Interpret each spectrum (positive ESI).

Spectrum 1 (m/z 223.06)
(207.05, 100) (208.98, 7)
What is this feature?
Reads as siloxane background ion. This scan alone may not settle the call. It comes off at 1730 s. Energy setting: 35.

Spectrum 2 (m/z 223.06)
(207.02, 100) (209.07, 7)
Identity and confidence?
Reads as siloxane background ion. This scan alone may not settle the call. It comes off at 1732 s. Energy setting: 35.

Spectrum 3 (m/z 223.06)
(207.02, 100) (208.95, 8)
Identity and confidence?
Reads as siloxane background ion. This scan alone may not settle the call. The spectrum may be mixed. It comes off at 1734 s. Energy setting: 35.

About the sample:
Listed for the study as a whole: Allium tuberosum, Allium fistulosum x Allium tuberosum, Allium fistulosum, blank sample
MS platform: LTQ-FT (Thermo Fisher Scientific)
This injection: tissue: leaf; organism: Allium fistulosum; cultivar: Nissatonegi
Dataset: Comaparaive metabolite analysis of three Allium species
